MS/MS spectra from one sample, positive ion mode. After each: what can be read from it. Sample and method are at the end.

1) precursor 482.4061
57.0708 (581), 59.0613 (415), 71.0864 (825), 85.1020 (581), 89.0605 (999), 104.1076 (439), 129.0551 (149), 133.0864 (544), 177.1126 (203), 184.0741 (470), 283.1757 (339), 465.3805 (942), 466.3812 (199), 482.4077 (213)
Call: Mass differences fit NH3 to 465.3805. Low-mass fragments fit 104.1076 C5H14NO+, 89.0605 C4H9O2+, 85.1020 C6H13+, 71.0864 C5H11+, 59.0613 C2H7N2+, 57.0708 C4H9+. Often a marker: 104.1076 (choline), 89.0605 (polyethylene glycol unit); isomers are possible. No confident formula. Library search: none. tR 224 s.

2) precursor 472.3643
57.0708 (65, C4H9+), 59.0613 (999), 71.0863 (186, C5H11+), 85.1020 (155, C6H13+), 88.1127 (122), 89.0604 (342), 93.0706 (67, C7H9+), 121.0651 (279, C8H9O+), 133.0862 (208), 165.0915 (172, C10H13O2+), 261.2218 (67), 315.1804 (379, C16H27O6+), 455.3373 (344, C26H47O6+ (loss of NH3)), 456.3395 (97)
Call: Ion C26H50NO6+, likely [M+NH4]+ of C26H46O6; structure open. tR 224 s.

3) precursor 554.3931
59.0613 (46, C2H7N2+), 60.0816 (37), 86.0972 (159, C5H12N+), 104.1076 (325, C5H14NO+), 125.0002 (77), 184.0737 (999), 185.0772 (32), 313.2752 (11), 478.3297 (36), 496.3410 (413, C24H51NO7P+ (loss of C2H6N2)), 497.3440 (76)
Call: Ion C26H57N3O7P+, likely [M+NH4]+ of C26H53N2O7P; structure open. tR 225 s.

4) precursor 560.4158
57.0709 (183, C4H9+), 59.0613 (999), 71.0864 (309, C5H11+), 85.1019 (323, C6H13+), 89.0605 (938), 121.0652 (406, C8H9O+), 133.0863 (541), 165.0911 (194, C10H13O2+), 177.1124 (165), 198.0892 (179), 261.2216 (228, C18H29O+), 305.2487 (187, C20H33O2+), 403.2328 (241, C20H35O8+), 543.3906 (753, C30H55O8+ (loss of NH3))
Call: Ion C30H58NO8+, likely [M+NH4]+ of C30H54O8; structure open. tR 225 s.

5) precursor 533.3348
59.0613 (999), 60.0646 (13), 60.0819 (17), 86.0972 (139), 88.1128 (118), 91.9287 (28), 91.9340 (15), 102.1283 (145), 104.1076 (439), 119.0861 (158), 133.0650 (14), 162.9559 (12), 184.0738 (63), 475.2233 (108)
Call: Low-mass fragments fit 119.0861 C9H11+, 104.1076 C5H14NO+, 102.1283 C6H16N+, 88.1128 C5H14N+, 86.0972 C5H12N+, 59.0613 C2H7N2+. Often a marker: 104.1076 (choline); isomers are possible. Formula candidates: C26H50N2O7P+ (score 0.11, explains 85%). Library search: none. tR 225 s.

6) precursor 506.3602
59.0613 (482), 60.0817 (63, C3H10N+), 71.0737 (22), 74.0972 (48, C4H12N+), 86.0972 (242, C5H12N+), 88.1128 (61, C5H14N+), 91.9325 (44), 95.0859 (16), 102.1284 (22), 104.1076 (999, C5H14NO+), 105.1110 (22), 125.0003 (157, C2H6O4P+), 184.0737 (182), 506.3617 (432, precursor)
Call: Probably LPC O-18:2, C26H52NO6P, as [M+H]+. tR 225 s.

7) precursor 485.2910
57.0708 (47, C4H9+), 59.0613 (119), 71.0864 (46, C5H11+), 85.1017 (33), 88.1128 (247), 91.0549 (234, C7H7+ benzyl/tropylium), 102.1284 (36), 105.0706 (65, C8H9+), 111.0809 (15), 133.1015 (999, C10H13+), 134.1049 (76), 147.0808 (33), 149.0961 (68, C10H13O+), 171.1019 (14)
Call: [M+H]+ of C29H40O6, probably CCCc1ccc(C2OC(C(O)CO)C3OC(c4ccc(CCC)cc4)OC(CCC)C3O2)cc1. tR 225 s.
Structure candidates for C29H40O6 [M+H]+, most likely first: CCCc1ccc(C2OC(C(O)CO)C3OC(c4ccc(CCC)cc4)OC(CCC)C3O2)cc1 (0.76) | other (0.24)

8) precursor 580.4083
60.0817 (40), 84.9121 (25), 86.0972 (186, C5H12N+), 89.0605 (23), 104.1076 (416, C5H14NO+), 105.1108 (19), 125.0002 (69), 180.9576 (40), 184.0738 (999), 185.0772 (32), 198.9684 (66), 478.2656 (21), 522.3568 (223, C26H53NO7P+ (loss of C2H6N2)), 523.3610 (53)
Call: Tentative composition C28H59N3O7P+. tR 227 s.

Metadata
Organism or sample type: Homo sapiens
MS platform: Q-Exactive
Preparation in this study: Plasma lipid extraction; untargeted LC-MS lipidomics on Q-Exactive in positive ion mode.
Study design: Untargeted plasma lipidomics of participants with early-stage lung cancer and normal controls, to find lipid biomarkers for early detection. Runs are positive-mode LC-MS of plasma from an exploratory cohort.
Method: positive mode LC-MS, Q-Exactive
Material: plasma
Clinical group: normal control
Study: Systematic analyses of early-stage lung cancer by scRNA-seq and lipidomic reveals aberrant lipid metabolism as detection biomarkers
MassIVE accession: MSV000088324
